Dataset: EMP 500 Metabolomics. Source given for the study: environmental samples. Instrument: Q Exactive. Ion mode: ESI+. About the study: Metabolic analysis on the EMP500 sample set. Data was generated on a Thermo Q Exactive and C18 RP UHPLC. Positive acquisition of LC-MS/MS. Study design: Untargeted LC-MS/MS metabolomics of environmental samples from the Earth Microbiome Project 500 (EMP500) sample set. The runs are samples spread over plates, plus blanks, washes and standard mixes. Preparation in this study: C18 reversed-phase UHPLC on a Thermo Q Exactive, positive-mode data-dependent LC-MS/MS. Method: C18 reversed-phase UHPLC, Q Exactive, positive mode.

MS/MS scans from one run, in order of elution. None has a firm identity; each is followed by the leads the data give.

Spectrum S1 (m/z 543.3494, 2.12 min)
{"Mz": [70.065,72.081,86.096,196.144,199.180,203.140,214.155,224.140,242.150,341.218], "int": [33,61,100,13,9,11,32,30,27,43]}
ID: Ion formula probably C25H47N6O7+. Confidence 0.68.
Fragment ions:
  341.218 C16H29N4O4+
  242.150 C11H20N3O3+
  224.140 C11H18N3O2+
  214.155 C10H20N3O2+
  199.180 C11H23N2O+
  196.144 C10H18N3O+
  86.096 C5H12N+
  72.081 C4H10N+
  70.065 C4H8N+

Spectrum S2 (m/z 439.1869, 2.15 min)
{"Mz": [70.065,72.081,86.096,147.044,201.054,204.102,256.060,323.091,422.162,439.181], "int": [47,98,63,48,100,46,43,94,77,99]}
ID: Precursor loses NH3 to 422.162. Fragments with one fitting formula: 86.096 C5H12N+, 72.081 C4H10N+, 70.065 C4H8N+. Often a marker: 86.096 (leucine or isoleucine immonium), 70.065 (proline immonium); isomers are possible.

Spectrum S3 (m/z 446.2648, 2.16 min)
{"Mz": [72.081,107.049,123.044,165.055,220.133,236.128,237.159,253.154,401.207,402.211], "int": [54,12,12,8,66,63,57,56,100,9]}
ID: Ion formula probably C24H36N3O5+. Confidence 0.83.
Fragment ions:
  401.207 C22H29N2O5+ loss of C2H7N
  253.154 C13H21N2O3+
  237.159 C13H21N2O2+
  236.128 C13H18NO3+
  220.133 C13H18NO2+
  165.055 C9H9O3+
  123.044 C7H7O2+
  107.049 C7H7O+
  72.081 C4H10N+

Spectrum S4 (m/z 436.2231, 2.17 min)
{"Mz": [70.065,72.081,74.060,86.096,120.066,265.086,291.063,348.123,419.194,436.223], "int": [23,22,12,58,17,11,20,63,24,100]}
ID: C25H30N3O4+; most likely C25H29N3O4 as [M+H]+. No structure assigned. Confidence 0.85.
Fragment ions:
  436.223 C25H30N3O4+ precursor
  419.194 C25H27N2O4+ loss of NH3
  348.123 C21H18NO4+ loss of C4H12N2
  291.063 C16H9N3O3+•
  265.086 C17H13O3+
  120.066 C4H10NO3+
  86.096 C5H12N+
  74.060 C3H8NO+
  72.081 C4H10N+
  70.065 C4H8N+
Ranked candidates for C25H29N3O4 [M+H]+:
  Cadabicine, O=C1C=Cc2ccc(O)c(c2)Oc2ccc(cc2)C=CC(=O)NCCCNCCCCN1 0.22
  O=C1C=Cc2ccc(cc2)Oc2cc(ccc2O)C=CC(=O)NCCCNCCCCN1 (in silico) 0.06
  something else 0.72

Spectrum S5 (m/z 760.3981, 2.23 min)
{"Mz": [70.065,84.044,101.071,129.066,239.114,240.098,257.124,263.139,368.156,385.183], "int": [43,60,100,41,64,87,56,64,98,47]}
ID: Ion formula probably C35H54N9O10+. Confidence 0.53.
Fragment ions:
  263.139 C14H19N2O3+
  240.098 C10H14N3O4+
  129.066 C5H9N2O2+
  101.071 C4H9N2O+
  84.044 C4H6NO+
  70.065 C4H8N+
Ranked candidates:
  CCC(C)C(NC(=O)C(CCC(N)=O)NC(=O)C(N)CCC(N)=O)C(=O)NC(CCC(N)=O)C(=O)NC(Cc1ccccc1)C(=O)N1CCCC1C(=O)O as [M+H]+ (in silico) 0.09
  CC(=O)NC(CO)C(=O)NC(CCC(N)=O)C(=O)NC(CC(N)=O)C(=O)NC(Cc1ccccc1)C(O)CC(=O)NC(C(=O)NC(C(N)=O)C(C)C)C(C)C as [M+H-H2O]+ 0.04
  something else 0.87

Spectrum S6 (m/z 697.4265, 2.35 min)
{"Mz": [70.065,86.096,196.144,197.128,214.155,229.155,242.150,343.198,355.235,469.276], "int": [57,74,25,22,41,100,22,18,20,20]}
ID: Fragments with one fitting formula: 86.096 C5H12N+, 70.065 C4H8N+. Often a marker: 86.096 (leucine or isoleucine immonium), 70.065 (proline immonium); isomers are possible.

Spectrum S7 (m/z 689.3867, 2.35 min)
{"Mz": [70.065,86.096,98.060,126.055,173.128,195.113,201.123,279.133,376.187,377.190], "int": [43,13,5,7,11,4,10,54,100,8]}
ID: C34H53N6O9+; most likely C34H52N6O9 as [M+H]+. No structure assigned. Class: Polypeptides. Confidence 0.87.
Fragment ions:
  376.187 C19H26N3O5+
  279.133 C14H19N2O4+
  201.123 C9H17N2O3+
  173.128 C8H17N2O2+
  126.055 C6H8NO2+
  98.060 C5H8NO+
  86.096 C5H12N+
  70.065 C4H8N+

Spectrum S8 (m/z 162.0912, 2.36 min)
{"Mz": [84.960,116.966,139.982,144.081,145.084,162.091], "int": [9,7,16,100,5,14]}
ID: Likely Indole-3-ethanol, OCCc1c[nH]c2ccccc12 (C10H11NO, [M+H]+). Class: Indoles and derivatives. Confidence 0.73.
Fragment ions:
  162.091 C10H12NO+ precursor
  144.081 C10H10N+ loss of H2O
Ranked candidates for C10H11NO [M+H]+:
  Indole-3-ethanol, OCCc1c[nH]c2ccccc12 0.73
  something else 0.27

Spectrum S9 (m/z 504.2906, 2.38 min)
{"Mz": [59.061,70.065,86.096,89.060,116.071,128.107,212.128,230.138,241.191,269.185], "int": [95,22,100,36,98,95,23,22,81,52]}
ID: C23H42N3O9+; most likely C23H41N3O9 as [M+H]+. No structure assigned. Confidence 0.89.
Fragment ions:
  269.185 C14H25N2O3+
  241.191 C13H25N2O2+
  230.138 C11H20NO4+
  212.128 C11H18NO3+
  128.107 C7H14NO+
  116.071 C5H10NO2+
  89.060 C4H9O2+
  86.096 C5H12N+
  70.065 C4H8N+
  59.061 C2H7N2+

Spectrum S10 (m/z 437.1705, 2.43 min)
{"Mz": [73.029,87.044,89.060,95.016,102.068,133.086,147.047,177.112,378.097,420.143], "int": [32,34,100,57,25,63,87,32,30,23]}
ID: Precursor loses C3H9N to 378.097. Fragments with one fitting formula: 89.060 C4H9O2+, 87.044 C4H7O2+, 73.029 C3H5O2+. Often a marker: 89.060 (polyethylene glycol unit); isomers are possible.

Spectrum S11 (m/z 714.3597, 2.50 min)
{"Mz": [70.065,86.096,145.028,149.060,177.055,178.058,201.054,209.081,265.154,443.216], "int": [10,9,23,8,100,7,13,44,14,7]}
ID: Fragments with one fitting formula: 86.096 C5H12N+, 70.065 C4H8N+.

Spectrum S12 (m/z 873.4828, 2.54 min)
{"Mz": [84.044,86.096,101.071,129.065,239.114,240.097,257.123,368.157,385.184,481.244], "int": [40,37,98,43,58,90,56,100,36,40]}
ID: Fragments with one fitting formula: 129.065 C5H9N2O2+, 101.071 C4H9N2O+, 86.096 C5H12N+, 84.044 C4H6NO+. Often a marker: 86.096 (leucine or isoleucine immonium), 84.044 (glutamate or glutamine fragment); isomers are possible.

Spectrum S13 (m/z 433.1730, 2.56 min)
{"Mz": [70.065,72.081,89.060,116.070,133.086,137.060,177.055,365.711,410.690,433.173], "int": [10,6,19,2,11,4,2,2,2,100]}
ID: [M+Na]+ of C23H26N2O5; best candidate, uncertain: COc1cc(C=CC(=O)NCCCCNC(=O)C=Cc2ccc(O)cc2)ccc1O. This ion alone may not settle the call. Confidence 0.69.
Fragment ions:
  433.173 C23H26N2NaO5+ precursor
  177.055 C10H9O3+
  137.060 C8H9O2+
  116.070 C5H10NO2+
  72.081 C4H10N+
  70.065 C4H8N+

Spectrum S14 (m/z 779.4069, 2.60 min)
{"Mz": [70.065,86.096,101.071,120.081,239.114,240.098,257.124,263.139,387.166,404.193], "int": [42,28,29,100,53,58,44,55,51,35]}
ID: Ion formula probably C39H55N8O9+. Confidence 0.56.
Fragment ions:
  263.139 C14H19N2O3+
  240.098 C10H14N3O4+
  120.081 C8H10N+
  101.071 C4H9N2O+
  86.096 C5H12N+
  70.065 C4H8N+

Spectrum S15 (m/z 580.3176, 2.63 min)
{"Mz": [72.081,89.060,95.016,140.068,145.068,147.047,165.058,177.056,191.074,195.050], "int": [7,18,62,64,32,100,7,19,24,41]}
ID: Fragments with one fitting formula: 89.060 C4H9O2+, 72.081 C4H10N+. Often a marker: 89.060 (polyethylene glycol unit); isomers are possible.

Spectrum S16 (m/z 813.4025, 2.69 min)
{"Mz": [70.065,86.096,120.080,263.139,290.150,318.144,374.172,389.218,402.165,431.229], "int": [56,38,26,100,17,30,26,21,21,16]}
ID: Fragments with one fitting formula: 120.080 C8H10N+, 86.096 C5H12N+, 70.065 C4H8N+. Often a marker: 120.080 (phenylalanine immonium), 86.096 (leucine or isoleucine immonium), 70.065 (proline immonium); isomers are possible.

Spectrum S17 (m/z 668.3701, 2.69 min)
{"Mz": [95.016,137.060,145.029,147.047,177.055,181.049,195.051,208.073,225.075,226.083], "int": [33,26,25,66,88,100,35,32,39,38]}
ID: No annotation.

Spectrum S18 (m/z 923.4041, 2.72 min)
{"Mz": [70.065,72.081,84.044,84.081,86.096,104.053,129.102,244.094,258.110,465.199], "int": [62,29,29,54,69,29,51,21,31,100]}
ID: Fragments with one fitting formula: 86.096 C5H12N+, 84.081 C5H10N+, 84.044 C4H6NO+, 72.081 C4H10N+, 70.065 C4H8N+. Often a marker: 86.096 (leucine or isoleucine immonium), 84.081 (lysine or pipecolate immonium), 84.044 (glutamate or glutamine fragment); isomers are possible.

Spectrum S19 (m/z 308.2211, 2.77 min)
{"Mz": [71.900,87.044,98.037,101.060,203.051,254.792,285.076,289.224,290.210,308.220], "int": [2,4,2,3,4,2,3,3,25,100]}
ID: Precursor loses H2O to 290.210. Candidate ion formulas, none certain: C18H30NO3+ 0.94. The first would be C18H29NO3 as [M+H]+. Assuming C18H30NO3+: assigned ions: 290.210 C18H28NO2+, 101.060 C5H9O2+, 87.044 C4H7O2+.

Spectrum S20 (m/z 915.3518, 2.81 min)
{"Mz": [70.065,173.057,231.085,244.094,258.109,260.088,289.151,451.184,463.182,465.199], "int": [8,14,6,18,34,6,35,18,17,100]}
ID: Fragments with one fitting formula: 70.065 C4H8N+.

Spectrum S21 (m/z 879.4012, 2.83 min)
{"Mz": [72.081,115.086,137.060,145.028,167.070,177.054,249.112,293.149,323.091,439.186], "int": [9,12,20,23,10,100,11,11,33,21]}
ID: Fragments with one fitting formula: 115.086 C5H11N2O+, 72.081 C4H10N+.

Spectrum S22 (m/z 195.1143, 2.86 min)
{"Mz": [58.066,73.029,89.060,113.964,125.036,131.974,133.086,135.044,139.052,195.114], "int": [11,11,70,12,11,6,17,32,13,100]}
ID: Ion formula probably C8H20O3P+. This spectrum alone may not be enough to confirm it.

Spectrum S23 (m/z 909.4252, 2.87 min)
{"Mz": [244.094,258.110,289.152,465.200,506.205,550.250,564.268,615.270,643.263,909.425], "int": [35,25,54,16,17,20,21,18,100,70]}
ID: Ion formula probably C50H61N4O12+. This ion alone may not settle the call. Confidence 0.56.
Fragment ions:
  909.425 C50H61N4O12+ precursor
  615.270 C35H39N2O8+
  550.250 C37H32N3O2+

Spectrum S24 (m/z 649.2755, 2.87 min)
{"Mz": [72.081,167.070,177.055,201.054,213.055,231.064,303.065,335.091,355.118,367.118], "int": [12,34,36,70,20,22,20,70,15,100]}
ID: C35H41N2O10+; most likely C35H40N2O10 as [M+H]+. No structure assigned. Confidence 0.84.
Fragment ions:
  367.118 C21H19O6+
  355.118 C20H19O6+
  335.091 C20H15O5+
  303.065 C19H11O4+
  231.064 C13H11O4+
  213.055 C13H9O3+
  201.054 C12H9O3+
  177.055 C10H9O3+
  167.070 C9H11O3+
  72.081 C4H10N+
Ranked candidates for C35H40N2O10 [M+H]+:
  COc1cc(C=CC(=O)NCCCCNC(=O)C=Cc2cc(OC)c3c(c2)C(CO)C(c2cc(OC)c(O)c(OC)c2)O3)ccc1O (in silico) 0.10
  something else 0.90

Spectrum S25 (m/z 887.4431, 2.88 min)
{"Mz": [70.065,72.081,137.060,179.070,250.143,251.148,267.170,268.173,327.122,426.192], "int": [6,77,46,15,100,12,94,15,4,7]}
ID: Fragments with one fitting formula: 72.081 C4H10N+, 70.065 C4H8N+.

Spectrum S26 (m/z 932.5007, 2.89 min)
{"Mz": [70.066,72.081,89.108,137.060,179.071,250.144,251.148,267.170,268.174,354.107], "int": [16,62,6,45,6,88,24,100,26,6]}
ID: Fragments with one fitting formula: 89.108 C4H13N2+, 72.081 C4H10N+, 70.066 C4H8N+. Often a marker: 70.066 (proline immonium); isomers are possible.

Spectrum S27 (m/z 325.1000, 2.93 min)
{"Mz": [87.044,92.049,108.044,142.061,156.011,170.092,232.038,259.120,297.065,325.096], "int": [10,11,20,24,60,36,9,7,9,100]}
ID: Fragments with one fitting formula: 92.049 C6H6N+, 87.044 C4H7O2+.

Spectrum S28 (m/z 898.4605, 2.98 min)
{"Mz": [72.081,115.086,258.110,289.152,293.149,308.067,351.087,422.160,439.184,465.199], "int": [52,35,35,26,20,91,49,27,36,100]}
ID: Fragments with one fitting formula: 115.086 C5H11N2O+, 72.081 C4H10N+.

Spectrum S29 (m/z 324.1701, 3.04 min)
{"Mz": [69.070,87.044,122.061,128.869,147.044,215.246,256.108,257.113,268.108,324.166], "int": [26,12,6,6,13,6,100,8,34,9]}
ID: Likely neoechinulin A, C=CC(C)(C)c1[nH]c2ccccc2c1C=C1NC(=O)C(C)NC1=O (C19H21N3O2, [M+H]+). Class: Carboxylic acids and derivatives. Confidence 0.87.
Fragment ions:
  268.108 C15H14N3O2+ loss of C4H8
  256.108 C14H14N3O2+ (piece *c1[nH]c2ccccc2c1C=C1NC(=O)C(C)NC1=O)
  147.044 C9H7O2+
  122.061 C7H8NO+
  87.044 C4H7O2+
  69.070 C5H9+ (piece *C(C)(C)C=C)
Ranked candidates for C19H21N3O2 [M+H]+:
  neoechinulin A, C=CC(C)(C)c1[nH]c2ccccc2c1C=C1NC(=O)C(C)NC1=O 0.87
  something else 0.13

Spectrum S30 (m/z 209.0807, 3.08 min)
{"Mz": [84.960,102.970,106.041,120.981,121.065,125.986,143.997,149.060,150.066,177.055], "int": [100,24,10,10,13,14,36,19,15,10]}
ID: The ion is C11H13O4+. This scan alone may not settle the call. Some main peaks are unassigned, so the spectrum may be mixed.
